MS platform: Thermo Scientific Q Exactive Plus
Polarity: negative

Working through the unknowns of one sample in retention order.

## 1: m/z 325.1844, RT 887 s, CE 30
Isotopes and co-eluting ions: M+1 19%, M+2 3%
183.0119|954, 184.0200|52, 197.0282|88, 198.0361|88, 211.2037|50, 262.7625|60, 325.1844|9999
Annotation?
Tentatively 4-dodecan-6-ylbenzenesulfonic acid, CCCCCCC(CCCCC)c1ccc(S(=O)(=O)O)cc1 or a related isomer (C18H30O3S, [M-H]-). Class: Benzene and substituted derivatives.
Fragment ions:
  183.0119 C8H7O3S-
  197.0282 C9H9O3S-
  325.1844 C18H29O3S- precursor
Possible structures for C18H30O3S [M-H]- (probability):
  4-dodecan-3-ylbenzenesulfonic acid, CCCCCCCCCC(CC)c1ccc(S(=O)(=O)O)cc1 0.30
  4-dodecan-2-ylbenzenesulfonic acid, CCCCCCCCCCC(C)c1ccc(S(=O)(=O)O)cc1 0.09
  4-dodecan-6-ylbenzenesulfonic acid, CCCCCCC(CCCCC)c1ccc(S(=O)(=O)O)cc1 0.03
  4-(4,6,8-trimethylnonan-3-yl)benzenesulfonic acid, CCC(c1ccc(S(=O)(=O)O)cc1)C(C)CC(C)CC(C)C 0.03
  something else 0.55

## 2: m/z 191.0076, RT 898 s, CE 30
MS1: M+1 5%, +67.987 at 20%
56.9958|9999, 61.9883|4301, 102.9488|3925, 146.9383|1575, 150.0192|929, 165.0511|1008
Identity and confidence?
Best ion formula, uncertain: C6H4N2NaO4-. Another ion of the same compound would help confirm this.

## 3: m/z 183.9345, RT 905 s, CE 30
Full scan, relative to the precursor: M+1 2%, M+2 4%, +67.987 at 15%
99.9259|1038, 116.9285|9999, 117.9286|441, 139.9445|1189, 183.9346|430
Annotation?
Likely inorganic or metal-containing ion.

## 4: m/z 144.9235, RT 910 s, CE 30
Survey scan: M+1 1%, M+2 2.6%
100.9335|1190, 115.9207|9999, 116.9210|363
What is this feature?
Likely inorganic or metal-containing ion.

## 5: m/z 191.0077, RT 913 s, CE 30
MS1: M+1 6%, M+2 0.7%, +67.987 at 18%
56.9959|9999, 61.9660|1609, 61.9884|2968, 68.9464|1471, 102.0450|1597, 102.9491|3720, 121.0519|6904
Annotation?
Ion formula C6H4N2NaO4-; adduct and structure open. Another ion of the same compound would help confirm this. Some main peaks are unassigned, so the spectrum may be mixed.

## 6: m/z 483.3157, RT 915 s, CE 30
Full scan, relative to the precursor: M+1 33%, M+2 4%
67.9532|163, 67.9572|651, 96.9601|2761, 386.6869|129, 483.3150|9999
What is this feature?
Best ion formula, uncertain: C27H47O5S-.
Fragment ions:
  96.9601 HO4S-
  483.3150 C27H47O5S- precursor
Possible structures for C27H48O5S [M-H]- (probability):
  CC(C)CCCC(C)C1CCC2C3CC(OS(=O)(=O)O)C4CC(O)CCC4(C)C3CCC12C 0.26
  something else 0.74

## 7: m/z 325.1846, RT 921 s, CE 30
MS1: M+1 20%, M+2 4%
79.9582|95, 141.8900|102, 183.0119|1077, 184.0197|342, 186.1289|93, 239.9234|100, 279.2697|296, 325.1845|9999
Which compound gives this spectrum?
Ion C18H29O3S-, likely [M-H]- of C18H30O3S; structure open. Class: Benzene and substituted derivatives. A better scan would help confirm this.
Fragment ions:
  183.0119 C8H7O3S-
  184.0197 C8H8O3S-•
  325.1845 C18H29O3S- precursor
Possible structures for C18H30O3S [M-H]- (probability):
  4-dodecan-2-ylbenzenesulfonic acid, CCCCCCCCCCC(C)c1ccc(S(=O)(=O)O)cc1 0.16
  4-dodecan-3-ylbenzenesulfonic acid, CCCCCCCCCC(CC)c1ccc(S(=O)(=O)O)cc1 0.11
  4-dodecan-4-ylbenzenesulfonic acid, CCCCCCCCC(CCC)c1ccc(S(=O)(=O)O)cc1 0.05
  4-dodecan-5-ylbenzenesulfonic acid, CCCCCCCC(CCCC)c1ccc(S(=O)(=O)O)cc1 0.03
  something else 0.65

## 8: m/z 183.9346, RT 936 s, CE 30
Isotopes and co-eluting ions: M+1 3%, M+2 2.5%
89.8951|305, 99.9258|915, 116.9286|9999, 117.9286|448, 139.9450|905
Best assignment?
Likely inorganic or metal-containing ion.
